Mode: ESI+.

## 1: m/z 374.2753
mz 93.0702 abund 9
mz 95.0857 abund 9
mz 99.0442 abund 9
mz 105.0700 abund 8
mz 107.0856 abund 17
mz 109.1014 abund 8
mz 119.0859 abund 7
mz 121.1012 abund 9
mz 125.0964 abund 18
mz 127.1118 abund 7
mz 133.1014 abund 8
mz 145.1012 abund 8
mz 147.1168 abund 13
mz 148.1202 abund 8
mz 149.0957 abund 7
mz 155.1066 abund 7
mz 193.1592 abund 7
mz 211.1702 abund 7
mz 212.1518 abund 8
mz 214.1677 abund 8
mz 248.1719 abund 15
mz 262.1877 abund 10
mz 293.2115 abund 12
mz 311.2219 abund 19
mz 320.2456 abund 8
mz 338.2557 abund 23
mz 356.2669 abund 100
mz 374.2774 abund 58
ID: Low-mass fragments fit 155.1066 C9H15O2+, 149.0957 C10H13O+, 147.1168 C11H15+, 145.1012 C11H13+, 133.1014 C10H13+, 127.1118 C8H15O+, 125.0964 C8H13O+, 121.1012 C9H13+, 119.0859 C9H11+, 109.1014 C8H13+, 107.0856 C8H11+, 105.0700 C8H9+, 99.0442 C5H7O2+, 95.0857 C7H11+, 93.0702 C7H9+. Eluted at 3.6 min.

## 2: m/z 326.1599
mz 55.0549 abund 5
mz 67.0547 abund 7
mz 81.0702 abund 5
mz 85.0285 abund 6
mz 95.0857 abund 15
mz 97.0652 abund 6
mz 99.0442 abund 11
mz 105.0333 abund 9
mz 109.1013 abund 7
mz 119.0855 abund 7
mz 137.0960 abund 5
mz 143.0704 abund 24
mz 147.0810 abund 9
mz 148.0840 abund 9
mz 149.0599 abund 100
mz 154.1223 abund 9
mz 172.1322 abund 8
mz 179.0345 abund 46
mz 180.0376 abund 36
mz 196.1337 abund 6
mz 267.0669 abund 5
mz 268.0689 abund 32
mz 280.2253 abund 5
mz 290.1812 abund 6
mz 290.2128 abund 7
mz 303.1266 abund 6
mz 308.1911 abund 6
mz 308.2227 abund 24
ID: Ion formula probably C16H24NO6+. Eluted at 3.9 min.
Peaks: 55.0549 = C4H7+ | 67.0547 = C5H7+ | 81.0702 = C6H9+ | 85.0285 = C4H5O2+ | 95.0857 = C7H11+ | 97.0652 = C6H9O+ | 99.0442 = C5H7O2+ | 105.0333 = C7H5O+ | 109.1013 = C8H13+ | 119.0855 = C9H11+ | 137.0960 = C9H13O+ | 143.0704 = C7H11O3+ | 147.0810 = C10H11O+ | 149.0599 = C9H9O2+ | 154.1223 = C9H16NO+ | 179.0345 = C9H7O4+ | 196.1337 = C11H18NO2+

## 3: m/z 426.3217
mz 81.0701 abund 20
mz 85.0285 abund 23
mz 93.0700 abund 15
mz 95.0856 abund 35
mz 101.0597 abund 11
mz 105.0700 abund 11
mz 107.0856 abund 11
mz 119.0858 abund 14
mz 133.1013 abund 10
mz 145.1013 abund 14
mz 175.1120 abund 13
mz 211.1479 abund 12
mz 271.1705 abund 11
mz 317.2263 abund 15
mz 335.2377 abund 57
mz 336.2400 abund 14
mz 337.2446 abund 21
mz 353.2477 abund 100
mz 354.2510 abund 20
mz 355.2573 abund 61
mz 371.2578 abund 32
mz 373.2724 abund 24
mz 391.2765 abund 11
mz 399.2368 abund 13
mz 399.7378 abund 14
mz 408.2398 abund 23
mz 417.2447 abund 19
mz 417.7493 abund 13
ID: Composition C24H44NO5+; not identified further. A better scan would help confirm this. Some main peaks are unassigned, so the spectrum may be mixed. Eluted at 4.0 min.

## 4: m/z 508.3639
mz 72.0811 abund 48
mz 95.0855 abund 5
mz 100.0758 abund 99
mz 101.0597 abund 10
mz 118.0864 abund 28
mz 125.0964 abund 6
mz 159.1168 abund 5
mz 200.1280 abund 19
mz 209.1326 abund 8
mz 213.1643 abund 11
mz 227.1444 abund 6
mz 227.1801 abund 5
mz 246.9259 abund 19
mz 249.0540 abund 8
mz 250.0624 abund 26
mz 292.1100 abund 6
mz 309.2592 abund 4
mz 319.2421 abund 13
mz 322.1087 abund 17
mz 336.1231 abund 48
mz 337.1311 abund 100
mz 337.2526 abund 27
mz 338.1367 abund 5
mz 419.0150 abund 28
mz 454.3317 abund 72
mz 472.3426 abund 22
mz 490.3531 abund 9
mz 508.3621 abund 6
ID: C29H50NO6+; most likely C29H49NO6 as [M+H]+. No structure assigned. Likely class: Steroids and steroid derivatives. Eluted at 4.1 min.
Peaks: 72.0811 = C4H10N+ | 95.0855 = C7H11+ | 100.0758 = C5H10NO+ | 101.0597 = C5H9O2+ | 118.0864 = C5H12NO2+ | 125.0964 = C8H13O+ | 159.1168 = C12H15+ | 200.1280 = C10H18NO3+ | 209.1326 = C16H17+ | 213.1643 = C16H21+ | 227.1801 = C17H23+ | 454.3317 = C29H44NO3+ (loss of 3 H2O) | 472.3426 = C29H46NO4+ (loss of 2 H2O) | 490.3531 = C29H48NO5+ (loss of H2O) | 508.3621 = precursor
Candidates for C29H49NO6 [M+H]+, with the chance of each: CC(C)OC(=O)CNC(=O)CCC(C)C1CCC2C3C(O)CC4CC(O)CCC4(C)C3CC(O)C12C 0.05 | Val-CA, CC(C)C(NC(=O)CCC(C)C1CCC2C3C(O)CC4CC(O)CCC4(C)C3CC(O)C12C)C(=O)O 0.04 | CC(CCC(=O)NCCCCC(=O)O)C1CCC2C3C(O)C(O)C4CC(O)CCC4(C)C3CCC12C (in silico) 0.04 | none of these 0.87

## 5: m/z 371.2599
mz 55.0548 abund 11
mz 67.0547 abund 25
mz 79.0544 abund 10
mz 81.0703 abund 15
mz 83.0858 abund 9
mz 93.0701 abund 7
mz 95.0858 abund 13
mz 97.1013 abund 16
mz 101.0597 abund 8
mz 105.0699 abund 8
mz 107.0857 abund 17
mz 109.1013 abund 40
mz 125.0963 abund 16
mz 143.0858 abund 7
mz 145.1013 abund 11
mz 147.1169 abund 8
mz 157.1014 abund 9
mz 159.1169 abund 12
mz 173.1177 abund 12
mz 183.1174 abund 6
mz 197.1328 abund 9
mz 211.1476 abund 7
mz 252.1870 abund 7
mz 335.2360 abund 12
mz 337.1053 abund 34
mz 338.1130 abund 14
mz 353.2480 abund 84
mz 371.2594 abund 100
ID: Ion formula probably C24H35O3+. Eluted at 4.1 min.
Peaks: 55.0548 = C4H7+ | 67.0547 = C5H7+ | 79.0544 = C6H7+ | 81.0703 = C6H9+ | 83.0858 = C6H11+ | 93.0701 = C7H9+ | 95.0858 = C7H11+ | 97.1013 = C7H13+ | 101.0597 = C5H9O2+ | 105.0699 = C8H9+ | 107.0857 = C8H11+ | 109.1013 = C8H13+ | 125.0963 = C8H13O+ | 143.0858 = C11H11+ | 145.1013 = C11H13+ | 147.1169 = C11H15+ | 157.1014 = C12H13+ | 159.1169 = C12H15+ | 173.1177 = C9H17O3+ | 183.1174 = C14H15+ | 197.1328 = C15H17+ | 211.1476 = C16H19+ | 353.2480 = C24H33O2+ (loss of H2O) | 371.2594 = precursor

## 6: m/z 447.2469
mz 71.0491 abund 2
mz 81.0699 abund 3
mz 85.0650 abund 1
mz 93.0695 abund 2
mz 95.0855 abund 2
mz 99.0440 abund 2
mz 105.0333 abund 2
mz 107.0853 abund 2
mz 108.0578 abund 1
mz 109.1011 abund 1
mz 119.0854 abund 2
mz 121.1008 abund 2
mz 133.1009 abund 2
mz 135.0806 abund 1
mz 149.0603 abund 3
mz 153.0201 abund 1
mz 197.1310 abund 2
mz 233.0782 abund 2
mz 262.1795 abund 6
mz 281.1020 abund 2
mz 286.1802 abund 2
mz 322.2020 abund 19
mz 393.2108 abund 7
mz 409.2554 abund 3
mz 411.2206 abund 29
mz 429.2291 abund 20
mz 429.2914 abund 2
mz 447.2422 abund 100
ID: Low-mass fragments fit 133.1009 C10H13+, 121.1008 C9H13+, 119.0854 C9H11+, 107.0853 C8H11+, 99.0440 C5H7O2+, 95.0855 C7H11+, 93.0695 C7H9+, 81.0699 C6H9+, 71.0491 C4H7O+. Eluted at 4.3 min.

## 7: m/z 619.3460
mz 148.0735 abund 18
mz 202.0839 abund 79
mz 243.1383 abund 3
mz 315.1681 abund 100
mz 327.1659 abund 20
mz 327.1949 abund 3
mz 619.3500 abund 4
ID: [M+Na]+ of C33H48N4O6, probably Stercobilinogen, CCC1C(=O)NC(Cc2[nH]c(Cc3[nH]c(CC4NC(=O)C(C)C4CC)c(C)c3CCC(=O)O)c(CCC(=O)O)c2C)C1C. Eluted at 4.4 min.
Peaks: 148.0735 = C7H11NNaO+ | 202.0839 = C10H13NNaO2+ | 315.1681 = C16H24N2NaO3+ | 327.1659 = C14H23N4O5+ | 619.3500 = precursor
Candidates for C33H48N4O6 [M+Na]+, with the chance of each: Stercobilinogen, CCC1C(=O)NC(Cc2[nH]c(Cc3[nH]c(CC4NC(=O)C(C)C4CC)c(C)c3CCC(=O)O)c(CCC(=O)O)c2C)C1C 0.77 | none of these 0.23

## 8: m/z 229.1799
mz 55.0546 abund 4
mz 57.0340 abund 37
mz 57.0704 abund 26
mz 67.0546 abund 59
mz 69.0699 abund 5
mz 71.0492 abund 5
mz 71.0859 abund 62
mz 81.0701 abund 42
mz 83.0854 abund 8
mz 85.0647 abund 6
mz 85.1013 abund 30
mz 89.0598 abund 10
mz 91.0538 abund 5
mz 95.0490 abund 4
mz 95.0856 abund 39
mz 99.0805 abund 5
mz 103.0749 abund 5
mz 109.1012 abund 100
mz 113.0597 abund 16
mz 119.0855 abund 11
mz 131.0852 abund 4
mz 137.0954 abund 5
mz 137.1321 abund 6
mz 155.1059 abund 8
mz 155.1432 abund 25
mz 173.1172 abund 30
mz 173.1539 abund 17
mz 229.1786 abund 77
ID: Tentatively the lipid MG 10:0 (C13H26O4, [M+H-H2O]+). Eluted at 4.5 min.
Peaks: 55.0546 = C4H7+ | 57.0340 = C3H5O+ | 57.0704 = C4H9+ | 67.0546 = C5H7+ | 69.0699 = C5H9+ | 71.0492 = C4H7O+ | 71.0859 = C5H11+ | 81.0701 = C6H9+ | 83.0854 = C6H11+ | 85.0647 = C5H9O+ | 85.1013 = C6H13+ | 91.0538 = C7H7+ | 95.0490 = C6H7O+ | 95.0856 = C7H11+ | 99.0805 = C6H11O+ | 103.0749 = C5H11O2+ | 109.1012 = C8H13+ | 113.0597 = C6H9O2+ | 119.0855 = C9H11+ | 131.0852 = C10H11+ (loss of C3H14O3) | 137.1321 = C10H17+ (loss of C3H8O3) | 155.1059 = C9H15O2+ (loss of C4H10O) | 155.1432 = C10H19O+ (loss of C3H6O2) | 173.1172 = C9H17O3+ (loss of C4H8) | 173.1539 = C10H21O2+ (loss of C3H4O) | 229.1786 = precursor

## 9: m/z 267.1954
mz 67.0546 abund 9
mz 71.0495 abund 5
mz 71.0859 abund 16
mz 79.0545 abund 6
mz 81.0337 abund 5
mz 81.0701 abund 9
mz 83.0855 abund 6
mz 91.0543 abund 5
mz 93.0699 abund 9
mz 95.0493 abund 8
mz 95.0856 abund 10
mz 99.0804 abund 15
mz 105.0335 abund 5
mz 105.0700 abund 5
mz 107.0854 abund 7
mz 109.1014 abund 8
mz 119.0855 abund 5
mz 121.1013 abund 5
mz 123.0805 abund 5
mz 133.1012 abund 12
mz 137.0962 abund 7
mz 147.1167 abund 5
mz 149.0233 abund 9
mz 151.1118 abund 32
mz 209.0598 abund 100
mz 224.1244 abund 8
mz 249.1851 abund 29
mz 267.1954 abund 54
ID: C16H27O3+; most likely C16H26O3 as [M+H]+. No structure assigned. Eluted at 4.5 min.
Peaks: 67.0546 = C5H7+ | 71.0495 = C4H7O+ | 71.0859 = C5H11+ | 79.0545 = C6H7+ | 81.0337 = C5H5O+ | 81.0701 = C6H9+ | 83.0855 = C6H11+ | 91.0543 = C7H7+ | 93.0699 = C7H9+ | 95.0493 = C6H7O+ | 95.0856 = C7H11+ | 99.0804 = C6H11O+ | 105.0335 = C7H5O+ | 105.0700 = C8H9+ | 107.0854 = C8H11+ | 109.1014 = C8H13+ | 119.0855 = C9H11+ | 121.1013 = C9H13+ | 123.0805 = C8H11O+ | 133.1012 = C10H13+ | 137.0962 = C9H13O+ | 147.1167 = C11H15+ | 151.1118 = C10H15O+ | 249.1851 = C16H25O2+ (loss of H2O) | 267.1954 = precursor

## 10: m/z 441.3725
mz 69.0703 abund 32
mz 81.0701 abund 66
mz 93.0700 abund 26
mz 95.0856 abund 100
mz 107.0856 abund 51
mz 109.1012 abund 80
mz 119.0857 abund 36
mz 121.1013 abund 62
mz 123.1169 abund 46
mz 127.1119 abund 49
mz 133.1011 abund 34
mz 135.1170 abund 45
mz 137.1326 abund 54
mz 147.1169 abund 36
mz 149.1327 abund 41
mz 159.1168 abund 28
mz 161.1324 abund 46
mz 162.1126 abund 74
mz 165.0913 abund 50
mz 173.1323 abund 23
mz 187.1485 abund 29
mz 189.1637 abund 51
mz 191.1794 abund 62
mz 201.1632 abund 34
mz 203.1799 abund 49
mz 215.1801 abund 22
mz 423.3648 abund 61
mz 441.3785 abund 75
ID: Low-mass fragments fit 173.1323 C13H17+, 165.0913 C10H13O2+, 162.1126 C7H16NO3+, 161.1324 C12H17+, 159.1168 C12H15+, 149.1327 C11H17+, 147.1169 C11H15+, 137.1326 C10H17+, 135.1170 C10H15+, 133.1011 C10H13+, 127.1119 C8H15O+, 123.1169 C9H15+, 121.1013 C9H13+, 119.0857 C9H11+, 109.1012 C8H13+, 107.0856 C8H11+, 95.0856 C7H11+, 93.0700 C7H9+, 81.0701 C6H9+, 69.0703 C5H9+. Eluted at 4.7 min.

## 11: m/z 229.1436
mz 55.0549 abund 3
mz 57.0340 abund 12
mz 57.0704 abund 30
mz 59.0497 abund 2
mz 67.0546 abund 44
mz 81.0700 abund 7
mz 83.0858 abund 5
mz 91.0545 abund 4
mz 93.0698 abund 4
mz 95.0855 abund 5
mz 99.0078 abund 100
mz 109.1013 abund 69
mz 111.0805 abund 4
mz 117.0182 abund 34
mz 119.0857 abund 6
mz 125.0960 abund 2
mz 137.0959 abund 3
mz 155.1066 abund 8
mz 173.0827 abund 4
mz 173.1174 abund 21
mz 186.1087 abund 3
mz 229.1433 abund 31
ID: C12H21O4+; most likely C12H20O4 as [M+H]+. No structure assigned. A better scan would help confirm this. Eluted at 5.1 min.
Peaks: 57.0340 = C3H5O+ | 57.0704 = C4H9+ | 67.0546 = C5H7+ | 81.0700 = C6H9+ | 83.0858 = C6H11+ | 93.0698 = C7H9+ | 95.0855 = C7H11+ | 99.0078 = C4H3O3+ | 109.1013 = C8H13+ | 111.0805 = C7H11O+ | 117.0182 = C4H5O4+ | 119.0857 = C9H11+ | 155.1066 = C9H15O2+ (loss of C3H6O2) | 173.1174 = C9H17O3+ (loss of C3H4O) | 229.1433 = precursor

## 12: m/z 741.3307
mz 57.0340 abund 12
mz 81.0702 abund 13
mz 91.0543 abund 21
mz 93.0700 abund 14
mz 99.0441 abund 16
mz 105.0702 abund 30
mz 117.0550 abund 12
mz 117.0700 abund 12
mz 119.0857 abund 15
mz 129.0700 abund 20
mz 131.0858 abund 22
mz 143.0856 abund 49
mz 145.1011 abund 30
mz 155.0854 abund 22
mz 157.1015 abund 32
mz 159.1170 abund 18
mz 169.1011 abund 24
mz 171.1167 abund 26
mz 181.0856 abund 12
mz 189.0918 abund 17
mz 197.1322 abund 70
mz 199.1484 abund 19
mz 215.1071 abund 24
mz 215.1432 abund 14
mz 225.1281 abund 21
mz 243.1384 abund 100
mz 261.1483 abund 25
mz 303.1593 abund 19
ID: C34H54NaO16+; most likely C34H54O16 as [M+Na]+. No structure assigned. Another ion of the same compound would help confirm this. Eluted at 5.1 min.
Peaks: 57.0340 = C3H5O+ | 81.0702 = C6H9+ | 91.0543 = C7H7+ | 93.0700 = C7H9+ | 99.0441 = C5H7O2+ | 105.0702 = C8H9+ | 117.0550 = C5H9O3+ | 117.0700 = C9H9+ | 119.0857 = C9H11+ | 129.0700 = C10H9+ | 131.0858 = C10H11+ | 143.0856 = C11H11+ | 145.1011 = C11H13+ | 155.0854 = C12H11+ | 157.1015 = C12H13+ | 159.1170 = C12H15+ | 169.1011 = C13H13+ | 171.1167 = C13H15+ | 181.0856 = C10H13O3+ | 189.0918 = C12H13O2+ | 197.1322 = C15H17+ | 199.1484 = C15H19+ | 215.1071 = C14H15O2+ | 215.1432 = C15H19O+ | 225.1281 = C16H17O+ | 243.1384 = C16H19O2+ | 261.1483 = C16H21O3+ | 303.1593 = C18H23O4+

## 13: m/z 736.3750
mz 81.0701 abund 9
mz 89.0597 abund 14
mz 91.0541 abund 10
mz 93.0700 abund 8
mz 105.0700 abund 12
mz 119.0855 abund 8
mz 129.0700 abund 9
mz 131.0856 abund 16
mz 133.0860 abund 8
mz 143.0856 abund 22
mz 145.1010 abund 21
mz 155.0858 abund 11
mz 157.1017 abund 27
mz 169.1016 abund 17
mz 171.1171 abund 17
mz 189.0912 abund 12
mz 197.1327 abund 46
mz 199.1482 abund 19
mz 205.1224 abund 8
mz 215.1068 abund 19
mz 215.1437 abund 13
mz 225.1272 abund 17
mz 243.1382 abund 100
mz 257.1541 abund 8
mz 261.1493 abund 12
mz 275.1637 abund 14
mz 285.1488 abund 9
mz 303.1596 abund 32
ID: C34H58NO16+; most likely C34H54O16 as [M+NH4]+. No structure assigned. Eluted at 5.1 min.
Peaks: 81.0701 = C6H9+ | 89.0597 = C4H9O2+ | 91.0541 = C7H7+ | 93.0700 = C7H9+ | 105.0700 = C8H9+ | 119.0855 = C9H11+ | 129.0700 = C10H9+ | 131.0856 = C10H11+ | 133.0860 = C6H13O3+ | 143.0856 = C11H11+ | 145.1010 = C11H13+ | 155.0858 = C12H11+ | 157.1017 = C12H13+ | 169.1016 = C13H13+ | 171.1171 = C13H15+ | 189.0912 = C12H13O2+ | 197.1327 = C15H17+ | 199.1482 = C15H19+ | 205.1224 = C13H17O2+ | 215.1068 = C14H15O2+ | 215.1437 = C15H19O+ | 225.1272 = C16H17O+ | 243.1382 = C16H19O2+ | 257.1541 = C17H21O2+ | 261.1493 = C16H21O3+ | 275.1637 = C17H23O3+ | 285.1488 = C18H21O3+ | 303.1596 = C18H23O4+

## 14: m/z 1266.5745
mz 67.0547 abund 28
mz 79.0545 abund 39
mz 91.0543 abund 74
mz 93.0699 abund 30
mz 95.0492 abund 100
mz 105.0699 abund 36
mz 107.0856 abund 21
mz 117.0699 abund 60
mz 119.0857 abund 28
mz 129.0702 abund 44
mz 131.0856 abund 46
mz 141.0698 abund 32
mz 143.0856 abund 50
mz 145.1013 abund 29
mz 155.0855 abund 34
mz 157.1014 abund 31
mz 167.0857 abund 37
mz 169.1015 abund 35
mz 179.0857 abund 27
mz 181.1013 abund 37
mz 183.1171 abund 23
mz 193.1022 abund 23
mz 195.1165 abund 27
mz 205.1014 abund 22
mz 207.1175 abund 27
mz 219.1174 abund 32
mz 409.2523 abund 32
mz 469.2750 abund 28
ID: Low-mass fragments fit 169.1015 C13H13+, 157.1014 C12H13+, 155.0855 C12H11+, 145.1013 C11H13+, 143.0856 C11H11+, 141.0698 C11H9+, 131.0856 C10H11+, 129.0702 C10H9+, 119.0857 C9H11+, 117.0699 C9H9+, 107.0856 C8H11+, 105.0699 C8H9+, 95.0492 C6H7O+, 93.0699 C7H9+, 91.0543 C7H7+, 79.0545 C6H7+, 67.0547 C5H7+. Often a marker: 91.0543 (benzyl or tropylium); isomers are possible. Eluted at 5.1 min.

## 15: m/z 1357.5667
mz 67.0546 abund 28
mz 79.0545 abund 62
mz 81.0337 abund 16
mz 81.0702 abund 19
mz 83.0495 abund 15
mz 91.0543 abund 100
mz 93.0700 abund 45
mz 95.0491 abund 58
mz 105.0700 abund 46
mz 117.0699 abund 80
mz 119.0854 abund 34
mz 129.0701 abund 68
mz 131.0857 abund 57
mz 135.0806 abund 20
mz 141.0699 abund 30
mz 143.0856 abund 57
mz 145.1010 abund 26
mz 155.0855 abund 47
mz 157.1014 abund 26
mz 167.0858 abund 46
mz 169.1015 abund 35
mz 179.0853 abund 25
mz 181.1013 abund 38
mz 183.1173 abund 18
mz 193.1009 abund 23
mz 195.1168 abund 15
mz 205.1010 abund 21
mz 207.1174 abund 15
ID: Low-mass fragments fit 169.1015 C13H13+, 157.1014 C12H13+, 155.0855 C12H11+, 145.1010 C11H13+, 143.0856 C11H11+, 141.0699 C11H9+, 135.0806 C9H11O+, 131.0857 C10H11+, 129.0701 C10H9+, 119.0854 C9H11+, 117.0699 C9H9+, 105.0700 C8H9+, 95.0491 C6H7O+, 93.0700 C7H9+, 91.0543 C7H7+, 83.0495 C5H7O+, 81.0702 C6H9+, 81.0337 C5H5O+, 79.0545 C6H7+, 67.0546 C5H7+. Often a marker: 91.0543 (benzyl or tropylium); isomers are possible. Eluted at 5.2 min.

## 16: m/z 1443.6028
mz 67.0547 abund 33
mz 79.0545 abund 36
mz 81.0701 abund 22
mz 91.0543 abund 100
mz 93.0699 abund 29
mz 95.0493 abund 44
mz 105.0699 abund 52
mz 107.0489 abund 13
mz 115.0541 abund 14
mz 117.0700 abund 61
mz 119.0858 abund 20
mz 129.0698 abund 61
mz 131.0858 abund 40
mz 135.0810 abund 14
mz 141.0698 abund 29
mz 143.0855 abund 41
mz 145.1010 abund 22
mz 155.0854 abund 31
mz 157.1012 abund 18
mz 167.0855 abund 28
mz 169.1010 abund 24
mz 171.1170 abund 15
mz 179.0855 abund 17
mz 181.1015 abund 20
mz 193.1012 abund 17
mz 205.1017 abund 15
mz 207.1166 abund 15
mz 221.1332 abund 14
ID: Low-mass fragments fit 171.1170 C13H15+, 169.1010 C13H13+, 157.1012 C12H13+, 155.0854 C12H11+, 145.1010 C11H13+, 143.0855 C11H11+, 141.0698 C11H9+, 135.0810 C9H11O+, 131.0858 C10H11+, 129.0698 C10H9+, 119.0858 C9H11+, 117.0700 C9H9+, 115.0541 C9H7+, 107.0489 C7H7O+, 105.0699 C8H9+, 95.0493 C6H7O+, 93.0699 C7H9+, 91.0543 C7H7+, 81.0701 C6H9+, 79.0545 C6H7+, 67.0547 C5H7+. Often a marker: 91.0543 (benzyl or tropylium); isomers are possible. Eluted at 5.2 min.

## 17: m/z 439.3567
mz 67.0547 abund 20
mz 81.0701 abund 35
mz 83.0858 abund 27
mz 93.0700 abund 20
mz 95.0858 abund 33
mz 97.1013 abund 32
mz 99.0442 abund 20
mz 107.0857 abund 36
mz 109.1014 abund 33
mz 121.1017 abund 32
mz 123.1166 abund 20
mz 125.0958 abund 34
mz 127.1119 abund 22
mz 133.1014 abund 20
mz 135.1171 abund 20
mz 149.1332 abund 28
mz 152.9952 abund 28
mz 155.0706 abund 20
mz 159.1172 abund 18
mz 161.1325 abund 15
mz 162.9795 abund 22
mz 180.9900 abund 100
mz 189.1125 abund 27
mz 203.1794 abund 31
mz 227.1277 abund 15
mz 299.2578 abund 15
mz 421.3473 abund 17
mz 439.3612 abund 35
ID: Composition C30H47O2+; not identified further. Eluted at 5.2 min.
Peaks: 67.0547 = C5H7+ | 81.0701 = C6H9+ | 83.0858 = C6H11+ | 93.0700 = C7H9+ | 95.0858 = C7H11+ | 97.1013 = C7H13+ | 99.0442 = C5H7O2+ | 107.0857 = C8H11+ | 109.1014 = C8H13+ | 121.1017 = C9H13+ | 123.1166 = C9H15+ | 125.0958 = C8H13O+ | 127.1119 = C8H15O+ | 133.1014 = C10H13+ | 135.1171 = C10H15+ | 149.1332 = C11H17+ | 159.1172 = C12H15+ | 161.1325 = C12H17+ | 203.1794 = C15H23+ | 421.3473 = C30H45O+ (loss of H2O) | 439.3612 = precursor

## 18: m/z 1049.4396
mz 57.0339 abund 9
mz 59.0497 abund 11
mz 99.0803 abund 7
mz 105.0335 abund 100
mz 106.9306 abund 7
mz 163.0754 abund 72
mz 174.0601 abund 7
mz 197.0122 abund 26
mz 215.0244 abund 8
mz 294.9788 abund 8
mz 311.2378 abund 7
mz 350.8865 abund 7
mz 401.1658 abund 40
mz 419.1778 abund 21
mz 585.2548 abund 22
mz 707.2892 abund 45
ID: Low-mass fragments fit 99.0803 C6H11O+, 59.0497 C3H7O+, 57.0339 C3H5O+. Eluted at 5.4 min.

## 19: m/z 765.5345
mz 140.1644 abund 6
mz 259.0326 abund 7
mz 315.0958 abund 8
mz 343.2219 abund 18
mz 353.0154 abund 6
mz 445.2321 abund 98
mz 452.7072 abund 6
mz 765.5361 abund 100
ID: Composition C38H78NaO13+; not identified further. Another ion of the same compound would help confirm this. Eluted at 5.9 min.

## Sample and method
Species: Homo sapiens
Mass spectrometer: Q Exactive
Sample metadata: treatment: bacteriophage therapy with antibiotics; method: C18 reverse phase, positive ESI, Q Exactive; time: day 34; clinical group: Staphylococcus aureus device infection; extract: ethanol-water (9:1); material: feces swab
Dataset: Bacteriophage
MassIVE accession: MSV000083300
